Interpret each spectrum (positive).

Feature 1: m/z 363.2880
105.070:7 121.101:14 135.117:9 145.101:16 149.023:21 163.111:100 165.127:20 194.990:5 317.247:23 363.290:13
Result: Low-mass fragments fit 165.127 C11H17O+, 163.111 C11H15O+, 145.101 C11H13+, 135.117 C10H15+, 105.070 C8H9+. Observed at 406 s.

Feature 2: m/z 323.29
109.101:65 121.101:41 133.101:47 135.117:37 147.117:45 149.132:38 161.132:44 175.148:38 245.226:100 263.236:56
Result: Low-mass fragments fit 109.101 C8H13+. Observed at 413 s.

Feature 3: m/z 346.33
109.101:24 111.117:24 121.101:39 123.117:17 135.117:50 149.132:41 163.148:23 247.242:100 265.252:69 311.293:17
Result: Low-mass fragments fit 135.117 C10H15+, 123.117 C9H15+, 111.117 C8H15+, 109.101 C8H13+. Observed at 417 s.

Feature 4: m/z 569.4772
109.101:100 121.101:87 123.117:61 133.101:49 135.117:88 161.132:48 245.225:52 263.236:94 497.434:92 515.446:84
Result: Low-mass fragments fit 161.132 C12H17+, 135.117 C10H15+, 133.101 C10H13+, 123.117 C9H15+, 109.101 C8H13+. Observed at 420 s.

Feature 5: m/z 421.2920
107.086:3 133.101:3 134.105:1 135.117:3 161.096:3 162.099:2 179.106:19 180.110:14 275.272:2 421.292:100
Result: Low-mass fragments fit 135.117 C10H15+, 133.101 C10H13+, 107.086 C8H11+. Observed at 421 s.

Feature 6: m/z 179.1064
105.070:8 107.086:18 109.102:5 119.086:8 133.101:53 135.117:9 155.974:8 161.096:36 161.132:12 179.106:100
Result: Low-mass fragments fit 135.117 C10H15+, 133.101 C10H13+, 119.086 C9H11+, 109.102 C8H13+, 107.086 C8H11+, 105.070 C8H9+. Observed at 423 s.

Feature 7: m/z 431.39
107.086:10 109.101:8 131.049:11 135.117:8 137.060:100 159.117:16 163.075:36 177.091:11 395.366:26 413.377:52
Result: Low-mass fragments fit 159.117 C12H15+, 135.117 C10H15+, 109.101 C8H13+, 107.086 C8H11+. Observed at 427 s.

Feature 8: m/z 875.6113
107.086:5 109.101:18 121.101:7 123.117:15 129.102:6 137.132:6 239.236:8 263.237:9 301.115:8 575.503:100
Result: Low-mass fragments fit 137.132 C10H17+, 129.102 C6H13N2O+, 123.117 C9H15+, 109.101 C8H13+, 107.086 C8H11+. Observed at 429 s.

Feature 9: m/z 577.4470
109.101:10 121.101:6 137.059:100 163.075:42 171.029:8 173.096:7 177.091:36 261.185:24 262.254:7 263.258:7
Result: Low-mass fragments fit 171.029 C7H7O5+, 109.101 C8H13+. Observed at 437 s.

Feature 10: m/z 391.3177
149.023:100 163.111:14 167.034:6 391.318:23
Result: Low-mass fragments fit 163.111 C11H15O+. Observed at 440 s.

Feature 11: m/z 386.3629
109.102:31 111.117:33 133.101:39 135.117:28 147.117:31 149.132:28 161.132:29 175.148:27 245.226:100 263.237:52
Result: Low-mass fragments fit 161.132 C12H17+, 149.132 C11H17+, 147.117 C11H15+, 135.117 C10H15+, 133.101 C10H13+, 111.117 C8H15+, 109.102 C8H13+. Observed at 442 s.

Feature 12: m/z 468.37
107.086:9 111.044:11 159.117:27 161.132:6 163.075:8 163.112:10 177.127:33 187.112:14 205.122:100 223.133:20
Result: Low-mass fragments fit 163.112 C11H15O+, 161.132 C12H17+, 159.117 C12H15+, 111.044 C6H7O2+, 107.086 C8H11+. Observed at 445 s.

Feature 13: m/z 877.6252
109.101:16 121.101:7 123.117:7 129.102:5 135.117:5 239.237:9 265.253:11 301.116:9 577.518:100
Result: Low-mass fragments fit 135.117 C10H15+, 129.102 C6H13N2O+, 123.117 C9H15+, 109.101 C8H13+. Observed at 445 s.

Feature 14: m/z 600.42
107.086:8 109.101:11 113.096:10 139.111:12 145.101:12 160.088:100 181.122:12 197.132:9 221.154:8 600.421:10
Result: Low-mass fragments fit 145.101 C11H13+, 113.096 C7H13O+, 109.101 C8H13+, 107.086 C8H11+. Observed at 446 s.

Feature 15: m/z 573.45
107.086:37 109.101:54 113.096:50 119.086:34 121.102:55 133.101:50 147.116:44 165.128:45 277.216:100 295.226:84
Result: Low-mass fragments fit 165.128 C11H17O+, 147.116 C11H15+, 133.101 C10H13+, 119.086 C9H11+, 113.096 C7H13O+, 109.101 C8H13+, 107.086 C8H11+. Observed at 447 s.

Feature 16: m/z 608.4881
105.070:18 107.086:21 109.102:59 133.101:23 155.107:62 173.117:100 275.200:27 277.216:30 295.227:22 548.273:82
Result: Low-mass fragments fit 173.117 C9H17O3+, 155.107 C9H15O2+, 133.101 C10H13+, 109.102 C8H13+, 107.086 C8H11+, 105.070 C8H9+. Observed at 447 s.

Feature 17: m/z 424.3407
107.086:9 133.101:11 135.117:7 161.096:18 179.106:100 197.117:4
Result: Low-mass fragments fit 135.117 C10H15+, 133.101 C10H13+, 107.086 C8H11+. Observed at 451 s.

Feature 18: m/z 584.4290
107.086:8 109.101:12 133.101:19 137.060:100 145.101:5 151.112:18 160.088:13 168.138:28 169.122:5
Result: Low-mass fragments fit 168.138 C10H18NO+, 151.112 C10H15O+, 133.101 C10H13+, 109.101 C8H13+, 107.086 C8H11+. Observed at 451 s.

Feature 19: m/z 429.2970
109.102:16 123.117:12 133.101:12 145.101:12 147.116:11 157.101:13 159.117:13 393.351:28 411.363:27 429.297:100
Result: Low-mass fragments fit 159.117 C12H15+, 157.101 C12H13+, 147.116 C11H15+, 145.101 C11H13+, 133.101 C10H13+, 123.117 C9H15+, 109.102 C8H13+. Observed at 452 s.

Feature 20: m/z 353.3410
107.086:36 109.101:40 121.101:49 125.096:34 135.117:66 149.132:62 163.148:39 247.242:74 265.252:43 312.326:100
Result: Low-mass fragments fit 149.132 C11H17+, 135.117 C10H15+, 125.096 C8H13O+, 109.101 C8H13+, 107.086 C8H11+. Observed at 457 s.

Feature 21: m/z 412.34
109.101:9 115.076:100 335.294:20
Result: Low-mass fragments fit 115.076 C6H11O2+, 109.101 C8H13+. Observed at 459 s.

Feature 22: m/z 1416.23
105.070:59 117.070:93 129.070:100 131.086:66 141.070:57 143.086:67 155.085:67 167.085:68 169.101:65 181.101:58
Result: Low-mass fragments fit 169.101 C13H13+, 155.085 C12H11+, 143.086 C11H11+, 141.070 C11H9+, 131.086 C10H11+, 129.070 C10H9+, 117.070 C9H9+, 105.070 C8H9+. Observed at 459 s.

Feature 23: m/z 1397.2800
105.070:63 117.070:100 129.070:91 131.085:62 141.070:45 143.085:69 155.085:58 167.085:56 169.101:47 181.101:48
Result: Low-mass fragments fit 169.101 C13H13+, 155.085 C12H11+, 143.085 C11H11+, 141.070 C11H9+, 131.085 C10H11+, 129.070 C10H9+, 117.070 C9H9+, 105.070 C8H9+. Observed at 460 s.

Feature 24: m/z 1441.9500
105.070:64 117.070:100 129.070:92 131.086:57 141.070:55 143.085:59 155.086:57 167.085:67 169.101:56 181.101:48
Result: Low-mass fragments fit 169.101 C13H13+, 155.086 C12H11+, 143.085 C11H11+, 141.070 C11H9+, 131.086 C10H11+, 129.070 C10H9+, 117.070 C9H9+, 105.070 C8H9+. Observed at 462 s.

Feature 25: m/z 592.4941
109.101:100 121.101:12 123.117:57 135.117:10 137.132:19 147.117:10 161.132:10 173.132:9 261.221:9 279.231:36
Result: Low-mass fragments fit 173.132 C13H17+, 161.132 C12H17+, 147.117 C11H15+, 137.132 C10H17+, 135.117 C10H15+, 123.117 C9H15+, 109.101 C8H13+. Observed at 463 s.

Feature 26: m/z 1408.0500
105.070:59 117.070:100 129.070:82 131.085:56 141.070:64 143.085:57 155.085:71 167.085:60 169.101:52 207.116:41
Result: Low-mass fragments fit 169.101 C13H13+, 155.085 C12H11+, 143.085 C11H11+, 141.070 C11H9+, 131.085 C10H11+, 129.070 C10H9+, 117.070 C9H9+, 105.070 C8H9+. Observed at 464 s.

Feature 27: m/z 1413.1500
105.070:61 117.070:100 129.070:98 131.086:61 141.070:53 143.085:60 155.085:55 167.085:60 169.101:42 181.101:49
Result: Low-mass fragments fit 169.101 C13H13+, 155.085 C12H11+, 143.085 C11H11+, 141.070 C11H9+, 131.086 C10H11+, 129.070 C10H9+, 117.070 C9H9+, 105.070 C8H9+. Observed at 464 s.

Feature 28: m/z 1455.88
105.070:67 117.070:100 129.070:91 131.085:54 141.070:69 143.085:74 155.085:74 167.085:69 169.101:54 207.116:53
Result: Low-mass fragments fit 169.101 C13H13+, 155.085 C12H11+, 143.085 C11H11+, 141.070 C11H9+, 131.085 C10H11+, 129.070 C10H9+, 117.070 C9H9+, 105.070 C8H9+. Observed at 465 s.

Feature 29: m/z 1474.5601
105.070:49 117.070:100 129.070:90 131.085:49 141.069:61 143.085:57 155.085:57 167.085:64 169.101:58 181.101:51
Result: Low-mass fragments fit 169.101 C13H13+, 155.085 C12H11+, 143.085 C11H11+, 141.069 C11H9+, 131.085 C10H11+, 129.070 C10H9+, 117.070 C9H9+, 105.070 C8H9+. Observed at 465 s.

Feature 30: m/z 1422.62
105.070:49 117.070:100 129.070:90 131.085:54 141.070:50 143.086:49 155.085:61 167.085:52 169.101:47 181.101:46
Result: Low-mass fragments fit 169.101 C13H13+, 155.085 C12H11+, 143.086 C11H11+, 141.070 C11H9+, 131.085 C10H11+, 129.070 C10H9+, 117.070 C9H9+, 105.070 C8H9+. Observed at 465 s.

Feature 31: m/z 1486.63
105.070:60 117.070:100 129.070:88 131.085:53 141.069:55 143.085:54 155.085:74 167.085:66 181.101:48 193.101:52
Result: Low-mass fragments fit 155.085 C12H11+, 143.085 C11H11+, 141.069 C11H9+, 131.085 C10H11+, 129.070 C10H9+, 117.070 C9H9+, 105.070 C8H9+. Observed at 466 s.

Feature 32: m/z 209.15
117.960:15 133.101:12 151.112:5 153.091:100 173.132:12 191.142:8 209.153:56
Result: Unassigned. Observed at 468 s.

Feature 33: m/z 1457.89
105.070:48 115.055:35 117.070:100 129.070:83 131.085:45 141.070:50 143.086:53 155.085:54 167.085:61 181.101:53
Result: Low-mass fragments fit 155.085 C12H11+, 143.086 C11H11+, 141.070 C11H9+, 131.085 C10H11+, 129.070 C10H9+, 117.070 C9H9+, 115.055 C9H7+, 105.070 C8H9+. Observed at 468 s.

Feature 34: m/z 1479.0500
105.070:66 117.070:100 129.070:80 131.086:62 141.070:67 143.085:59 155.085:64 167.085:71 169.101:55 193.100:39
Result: Low-mass fragments fit 169.101 C13H13+, 155.085 C12H11+, 143.085 C11H11+, 141.070 C11H9+, 131.086 C10H11+, 129.070 C10H9+, 117.070 C9H9+, 105.070 C8H9+. Observed at 470 s.

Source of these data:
Listed for the study as a whole: Homo sapiens, Felis catus
Instrument: qExactive
This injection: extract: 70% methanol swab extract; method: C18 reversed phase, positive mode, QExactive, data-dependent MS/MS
Data set: Fermentation Festival Samples GNPS
Tags: Fermentation
Accession: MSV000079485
